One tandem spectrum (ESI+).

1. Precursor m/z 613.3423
TOP: [127.039 [C6H7O3+] 217.195 [C16H25+] 235.206 [C16H27O+]]
HIGH: [81.070 [C6H9+] 83.086 [C6H11+] 85.028 [C4H5O2+] 95.085 [C7H11+] 97.101 [C7H13+] 109.029 [C6H5O2+] 109.101 [C8H13+] 121.101 [C9H13+] 123.117 [C9H15+] 179.180 [C13H23+] 197.190 [C13H25O+] 201.076 [C9H13O5+] 253.216 [C16H29O2+] 271.226 [C16H31O3+] 361.238 379.248 397.256 415.270 [C22H39O7+] 613.334]
Assignment: C28H53O14+; most likely C28H52O14 as [M+H]+. No structure assigned. Retention time: 3.6 min.

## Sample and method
Source: Amycolatopsis
Mass spectrometer: Q-Exactive
Study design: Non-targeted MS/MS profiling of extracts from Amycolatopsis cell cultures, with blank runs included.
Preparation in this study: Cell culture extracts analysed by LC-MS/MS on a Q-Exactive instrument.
Material: cell culture extract
Method: Q-Exactive LC-MS/MS
Title: Amycolatopsis Extracts
